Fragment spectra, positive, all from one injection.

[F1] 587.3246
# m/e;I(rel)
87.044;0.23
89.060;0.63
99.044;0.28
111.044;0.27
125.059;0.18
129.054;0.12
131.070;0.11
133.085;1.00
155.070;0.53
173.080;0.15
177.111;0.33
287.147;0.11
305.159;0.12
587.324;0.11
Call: C26H51O14+; most likely C26H50O14 as [M+H]+. No structure assigned. Estimated probability 0.71. Retention time: 3.8 min.
Peak formulas, by exact mass: 587.324 C26H51O14+ (precursor) | 305.159 C14H25O7+ | 287.147 C14H23O6+ | 177.111 C8H17O4+ | 173.080 C8H13O4+ | 155.070 C8H11O3+ | 133.085 C6H13O3+ | 131.070 C6H11O3+ | 129.054 C6H9O3+ | 125.059 C7H9O2+ | 111.044 C6H7O2+ | 99.044 C5H7O2+ | 89.060 C4H9O2+ | 87.044 C4H7O2+

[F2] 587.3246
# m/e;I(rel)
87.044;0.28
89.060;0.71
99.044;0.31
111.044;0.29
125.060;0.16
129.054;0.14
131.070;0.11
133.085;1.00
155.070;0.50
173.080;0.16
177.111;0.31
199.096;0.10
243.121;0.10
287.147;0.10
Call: C26H51O14+; most likely C26H50O14 as [M+H]+. No structure assigned. Estimated probability 0.87. Retention time: 3.8 min.
Peak formulas, by exact mass: 287.147 C14H23O6+ | 243.121 C12H19O5+ | 199.096 C10H15O4+ | 177.111 C8H17O4+ | 173.080 C8H13O4+ | 155.070 C8H11O3+ | 133.085 C6H13O3+ | 131.070 C6H11O3+ | 129.054 C6H9O3+ | 125.060 C7H9O2+ | 111.044 C6H7O2+ | 99.044 C5H7O2+ | 89.060 C4H9O2+ | 87.044 C4H7O2+
Chance of each structure for C26H50O14 [M+H]+: OCCOCCOCCOCCOCCOC1COC2C(OCCOCCOCCOCCOCCO)COC12 (in silico): 0.09 | O=C(CCCCC(=O)OCCOCCOCCOCCOCCO)OCCOCCOCCOCCOCCO (in silico): 0.04 | none of these: 0.87

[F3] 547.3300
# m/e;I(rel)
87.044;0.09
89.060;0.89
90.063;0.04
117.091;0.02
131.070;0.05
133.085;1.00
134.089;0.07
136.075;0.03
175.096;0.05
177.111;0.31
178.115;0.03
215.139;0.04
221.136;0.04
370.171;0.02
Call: [M+H]+ of C24H50O13, probably dodecaethylene glycol, OCCOCCOCCOCCOCCOCCOCCOCCOCCOCCOCCOCCO. Class: Organooxygen compounds. Estimated probability 0.83. Retention time: 3.8 min.
Peak formulas, by exact mass: 177.111 C8H17O4+ (piece *CCOCCOCCOCCO) | 175.096 C8H15O4+ | 133.085 C6H13O3+ (piece *CCOCCOCCO) | 131.070 C6H11O3+ | 89.060 C4H9O2+ (piece *CCOCCO) | 87.044 C4H7O2+
Chance of each structure for C24H50O13 [M+H]+: dodecaethylene glycol, OCCOCCOCCOCCOCCOCCOCCOCCOCCOCCOCCOCCO: 0.83 | none of these: 0.17

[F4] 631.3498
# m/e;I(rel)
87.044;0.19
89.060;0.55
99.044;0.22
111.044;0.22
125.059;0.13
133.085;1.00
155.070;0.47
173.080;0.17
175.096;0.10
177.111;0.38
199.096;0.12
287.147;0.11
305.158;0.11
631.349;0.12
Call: C28H55O15+; most likely C28H54O15 as [M+H]+. No structure assigned. Estimated probability 0.75. Retention time: 3.9 min.
Peak formulas, by exact mass: 631.349 C28H55O15+ (precursor) | 305.158 C14H25O7+ | 287.147 C14H23O6+ | 199.096 C10H15O4+ | 177.111 C8H17O4+ | 175.096 C8H15O4+ | 173.080 C8H13O4+ | 155.070 C8H11O3+ | 133.085 C6H13O3+ | 125.059 C7H9O2+ | 111.044 C6H7O2+ | 99.044 C5H7O2+ | 89.060 C4H9O2+ | 87.044 C4H7O2+
Chance of each structure for C28H54O15 [M+H]+: OCCOCCOCCOCCOCCOCCOC1COC2C(OCCOCCOCCOCCOCCO)COC12 (in silico): 0.05 | O=C(O)CCCCC(=O)OCCOCCOCCOCCOCCOCCOCCOCCOCCOCCOCCO: 0.04 | O=C(CCCCC(=O)OCCOCCOCCOCCOCCOCCO)OCCOCCOCCOCCOCCO (in silico): 0.03 | none of these: 0.88

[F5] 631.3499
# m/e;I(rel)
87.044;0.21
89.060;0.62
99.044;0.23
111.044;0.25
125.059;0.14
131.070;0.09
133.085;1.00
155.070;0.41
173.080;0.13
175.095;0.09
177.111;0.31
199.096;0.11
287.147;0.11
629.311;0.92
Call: Tentative composition C28H55O15+. This scan alone may not settle the call. Estimated probability 0.71. Retention time: 3.9 min.
Peak formulas, by exact mass: 287.147 C14H23O6+ | 199.096 C10H15O4+ | 177.111 C8H17O4+ | 175.095 C8H15O4+ | 173.080 C8H13O4+ | 155.070 C8H11O3+ | 133.085 C6H13O3+ | 131.070 C6H11O3+ | 125.059 C7H9O2+ | 111.044 C6H7O2+ | 99.044 C5H7O2+ | 89.060 C4H9O2+ | 87.044 C4H7O2+

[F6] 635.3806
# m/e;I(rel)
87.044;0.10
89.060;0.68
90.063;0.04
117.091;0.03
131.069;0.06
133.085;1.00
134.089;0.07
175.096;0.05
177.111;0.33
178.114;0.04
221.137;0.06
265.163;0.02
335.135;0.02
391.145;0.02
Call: [M+H]+ of C28H58O15, probably HO-PEG14-OH, OCCOCCOCCOCCOCCOCCOCCOCCOCCOCCOCCOCCOCCOCCO. Class: Organooxygen compounds. Estimated probability 0.82. Retention time: 4.0 min.
Peak formulas, by exact mass: 221.137 C10H21O5+ (piece *CCOCCOCCOCCOCCO) | 177.111 C8H17O4+ (piece *CCOCCOCCOCCO) | 175.096 C8H15O4+ | 133.085 C6H13O3+ (piece *CCOCCOCCO) | 131.069 C6H11O3+ | 89.060 C4H9O2+ (piece *CCOCCO) | 87.044 C4H7O2+
Chance of each structure for C28H58O15 [M+H]+: HO-PEG14-OH, OCCOCCOCCOCCOCCOCCOCCOCCOCCOCCOCCOCCOCCOCCO: 0.82 | none of these: 0.18

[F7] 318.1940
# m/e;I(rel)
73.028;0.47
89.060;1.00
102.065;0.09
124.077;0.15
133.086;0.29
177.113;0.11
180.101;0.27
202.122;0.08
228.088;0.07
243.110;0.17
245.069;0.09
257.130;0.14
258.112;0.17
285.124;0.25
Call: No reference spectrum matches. Formula: undetermined. Small ions: 89.060 C4H9O2+, 73.028 C3H5O2+. Possible markers: 89.060 (polyethylene glycol unit). Retention time: 4.0 min.

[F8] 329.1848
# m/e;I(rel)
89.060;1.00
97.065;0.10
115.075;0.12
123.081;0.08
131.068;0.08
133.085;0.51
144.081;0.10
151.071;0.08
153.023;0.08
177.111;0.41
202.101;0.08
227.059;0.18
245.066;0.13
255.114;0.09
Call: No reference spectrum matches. Formula: undetermined. Small ions: 89.060 C4H9O2+. Possible markers: 89.060 (polyethylene glycol unit). Retention time: 4.0 min.

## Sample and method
Sample origin: Homo sapiens
MS platform: maXis
Preparation in this study: Dry fecal swabs extracted with 90% ethanol, resuspended in 50% methanol; internal standards sulfonamides; C18 reverse-phase UHPLC, Bruker maXis Impact HD, positive ESI.
Sample: extract: 90% ethanol, resuspended in 50% methanol; material: feces (swab extract); method: C18 RP-UHPLC, positive ESI, Bruker maXis Impact HD
Data set: feeding study
Tags: human, fecal, swab wash test
